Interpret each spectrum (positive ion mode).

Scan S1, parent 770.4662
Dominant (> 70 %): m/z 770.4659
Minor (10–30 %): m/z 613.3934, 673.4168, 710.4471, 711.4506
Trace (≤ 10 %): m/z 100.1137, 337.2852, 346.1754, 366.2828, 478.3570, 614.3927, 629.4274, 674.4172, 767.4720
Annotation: Ion C39H65N5NaO9+, likely [M+Na]+ of C39H65N5O9; structure open. Class: Peptidomimetics. Another ion of the same compound would help confirm this. (p = 0.87). Eluted at 382 s.

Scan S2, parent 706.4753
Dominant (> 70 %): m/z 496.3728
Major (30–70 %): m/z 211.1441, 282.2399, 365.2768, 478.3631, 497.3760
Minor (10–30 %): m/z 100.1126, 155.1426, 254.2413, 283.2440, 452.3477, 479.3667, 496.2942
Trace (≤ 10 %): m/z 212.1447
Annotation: Tentatively Microcolin D, CCCCC(C)CC(C)C(=O)N(C)C(CC(C)C)C(=O)NC(C(=O)N(C)C(C(=O)N1CC(O)CC1C(=O)N1C(=O)C=CC1C)C(C)C)C(C)O or a related isomer (C37H63N5O8, [M+H]+). (p = 0.59). Eluted at 333 s.
Structure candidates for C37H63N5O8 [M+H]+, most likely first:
Microcolin D, CCCCC(C)CC(C)C(=O)N(C)C(CC(C)C)C(=O)NC(C(=O)N(C)C(C(=O)N1CC(O)CC1C(=O)N1C(=O)C=CC1C)C(C)C)C(C)O, p=59%
none of these, p=41%

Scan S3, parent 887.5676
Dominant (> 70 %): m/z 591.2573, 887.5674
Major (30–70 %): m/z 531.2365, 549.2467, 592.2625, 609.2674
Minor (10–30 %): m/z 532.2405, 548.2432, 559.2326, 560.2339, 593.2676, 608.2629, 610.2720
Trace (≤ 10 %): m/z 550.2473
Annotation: Best ion formula, uncertain: C55H75N4O6+. This scan alone may not settle the call. (p = 0.68). Eluted at 710 s.
Structure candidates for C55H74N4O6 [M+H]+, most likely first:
Bacteriochlorophyll B, CC=C1c2cc3[nH]c4c(c3C)C(=O)C(C(=O)OC)c4c3nc(cc4[nH]c(cc(n2)C1C)c(C(C)=O)c4C)C(C)C3CCC(=O)OCC=C(C)CCCC(C)CCCC(C)CCCC(C)C, p=24%
C=Cc1c2[nH]c(c1C)C=C1NC(=C3c4[nH]c(c(C)c4C(=O)C3C(=O)OC)C=c3[nH]c(c(C=O)c3CC)=C2)C(CCC(=O)OCC=C(C)CCCC(C)CCCC(C)CCCC(C)C)C1C, p=3%
none of these, p=73%

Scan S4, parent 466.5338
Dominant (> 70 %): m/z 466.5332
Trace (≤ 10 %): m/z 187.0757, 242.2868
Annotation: Ion formula C32H68N+; adduct and structure open. This scan alone may not settle the call. Eluted at 636 s.

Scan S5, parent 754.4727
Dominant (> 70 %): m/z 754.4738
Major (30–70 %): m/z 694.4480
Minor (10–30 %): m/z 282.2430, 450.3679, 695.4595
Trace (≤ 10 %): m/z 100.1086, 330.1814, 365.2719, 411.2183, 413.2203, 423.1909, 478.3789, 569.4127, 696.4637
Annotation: Ion C39H65N5NaO8+, likely [M+Na]+ of C39H65N5O8; structure open. (p = 0.72). Eluted at 434 s.
Structure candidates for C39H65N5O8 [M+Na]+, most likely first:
Microcolin B, CCCCC(C)CC(C)C(=O)N(C)C(CC(C)C)C(=O)NC(C(=O)N(C)C(C(=O)N1CCCC1C(=O)N1C(=O)C=CC1C)C(C)C)C(C)OC(C)=O, p=16%
CCCCC(C)CC(C)C(=O)N(C)C(CC(C)C)C(=O)NC(=O)C(C(C)OC(C)=O)N(C)C(C(=O)N1CCCC1C(=O)N1C(=O)C=CC1C)C(C)C, p=4%
none of these, p=80%

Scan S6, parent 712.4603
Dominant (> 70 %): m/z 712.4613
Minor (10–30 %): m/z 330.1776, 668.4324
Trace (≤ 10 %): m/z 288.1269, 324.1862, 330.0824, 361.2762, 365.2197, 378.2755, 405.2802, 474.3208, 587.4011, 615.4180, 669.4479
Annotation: Best ion formula, uncertain: C37H63N5NaO7+. (p = 0.78). Eluted at 386 s.
Structure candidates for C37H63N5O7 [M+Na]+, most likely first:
Desacetylmicrocolin B, CCCCC(C)CC(C)C(=O)N(C)C(CC(C)C)C(=O)NC(C(=O)N(C)C(C(=O)N1CCCC1C(=O)N1C(=O)C=CC1C)C(C)C)C(C)O, p=30%
CCCCC(C)CC(C)C(=O)N(C)C(CC(C)C)C(=O)NC(C(=O)N(C)C(C(=O)N1C=CCC1C(=O)N1C(=O)CCC1C)C(C)C)C(C)O (in silico), p=3%
none of these, p=67%

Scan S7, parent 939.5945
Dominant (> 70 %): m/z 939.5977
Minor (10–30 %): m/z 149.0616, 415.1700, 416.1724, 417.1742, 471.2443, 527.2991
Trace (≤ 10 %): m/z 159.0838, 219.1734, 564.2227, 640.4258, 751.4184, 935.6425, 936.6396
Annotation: Tentatively CC(C)(C)c1cc(CCC(=O)OCC(CO)(COC(=O)CCc2cc(C(C)(C)C)c(O)c(C(C)(C)C)c2)COC(=O)CCc2cc(C(C)(C)C)c(O)c(C(C)(C)C)c2)cc(C(C)(C)C)c1O or a related isomer (C56H84O10, [M+Na]+). This scan alone may not settle the call. (p = 0.51). Eluted at 605 s.
Structure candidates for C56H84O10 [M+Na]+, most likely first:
CC(C)(C)c1cc(CCC(=O)OCC(CO)(COC(=O)CCc2cc(C(C)(C)C)c(O)c(C(C)(C)C)c2)COC(=O)CCc2cc(C(C)(C)C)c(O)c(C(C)(C)C)c2)cc(C(C)(C)C)c1O, p=31%
COCC(COC(=O)CCc1cc(C(C)C)c(O)c(C(C)(C)C)c1)(COC(=O)CCc1cc(C(C)(C)C)c(O)c(C(C)(C)C)c1)COC(=O)CCc1cc(C(C)(C)C)c(O)c(C(C)(C)C)c1, p=5%
none of these, p=64%

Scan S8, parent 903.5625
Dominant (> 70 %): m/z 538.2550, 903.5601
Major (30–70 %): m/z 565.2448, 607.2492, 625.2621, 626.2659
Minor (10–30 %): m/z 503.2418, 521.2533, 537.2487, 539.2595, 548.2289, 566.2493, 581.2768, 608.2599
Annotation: Best ion formula, uncertain: C55H75N4O7+. The call may need more than this one scan. (p = 0.66). Eluted at 702 s.
Structure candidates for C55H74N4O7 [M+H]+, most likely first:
C=Cc1c(C)c2cc3nc(c4c5nc(cc6[nH]c(cc1[nH]2)c(C)c6CC)C(C)=C5C(=O)OC4(O)C(=O)OC)C(CCC(=O)OCC=C(C)CCCC(C)CCCC(C)CCCC(C)C)C3C, p=11%
none of these, p=89%

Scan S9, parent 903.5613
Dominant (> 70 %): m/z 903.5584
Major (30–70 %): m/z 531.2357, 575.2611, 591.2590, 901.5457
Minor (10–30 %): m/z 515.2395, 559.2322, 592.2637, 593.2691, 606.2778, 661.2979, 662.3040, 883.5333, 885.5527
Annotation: Best ion formula, uncertain: C55H75N4O7+. The call may need more than this one scan. (p = 0.66). Eluted at 740 s.

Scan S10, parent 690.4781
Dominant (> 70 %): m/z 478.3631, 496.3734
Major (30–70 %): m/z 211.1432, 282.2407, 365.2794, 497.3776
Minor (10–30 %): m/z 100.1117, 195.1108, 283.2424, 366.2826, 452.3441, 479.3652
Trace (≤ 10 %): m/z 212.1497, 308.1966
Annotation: Tentatively Desacetylmicrocolin B, CCCCC(C)CC(C)C(=O)N(C)C(CC(C)C)C(=O)NC(C(=O)N(C)C(C(=O)N1CCCC1C(=O)N1C(=O)C=CC1C)C(C)C)C(C)O or a related isomer (C37H63N5O7, [M+H]+). Class: Peptidomimetics. (p = 0.50). Eluted at 386 s.
Structure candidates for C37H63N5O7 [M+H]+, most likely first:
Desacetylmicrocolin B, CCCCC(C)CC(C)C(=O)N(C)C(CC(C)C)C(=O)NC(C(=O)N(C)C(C(=O)N1CCCC1C(=O)N1C(=O)C=CC1C)C(C)C)C(C)O, p=26%
none of these, p=74%

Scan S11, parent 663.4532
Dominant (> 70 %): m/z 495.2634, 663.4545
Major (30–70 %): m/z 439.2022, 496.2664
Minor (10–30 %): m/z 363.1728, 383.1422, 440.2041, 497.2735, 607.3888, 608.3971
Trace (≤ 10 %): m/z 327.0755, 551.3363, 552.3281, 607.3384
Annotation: [M+H]+ of C42H63O4P, probably Tris(2,4-di-tert-butylphenyl)phosphate, CC(C)(C)c1ccc(OP(=O)(Oc2ccc(C(C)(C)C)cc2C(C)(C)C)Oc2ccc(C(C)(C)C)cc2C(C)(C)C)c(C(C)(C)C)c1. Class: Organic phosphoric acids and derivatives. (p = 0.80). Eluted at 703 s.
Structure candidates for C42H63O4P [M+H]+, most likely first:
Tris(2,4-di-tert-butylphenyl)phosphate, CC(C)(C)c1ccc(OP(=O)(Oc2ccc(C(C)(C)C)cc2C(C)(C)C)Oc2ccc(C(C)(C)C)cc2C(C)(C)C)c(C(C)(C)C)c1, p=80%
none of these, p=20%

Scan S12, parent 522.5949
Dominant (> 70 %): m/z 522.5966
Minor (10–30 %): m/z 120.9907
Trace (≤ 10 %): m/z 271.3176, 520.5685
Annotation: Best ion formula, uncertain: C36H76N+. Eluted at 663 s.

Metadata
Organism: Alcyonacea (coral)
Acquired on: maXis 4G
Preparation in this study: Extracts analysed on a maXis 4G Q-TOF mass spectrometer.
Material: coral extract
Method: maXis 4G, LC-MS/MS
Dataset: SIO coral
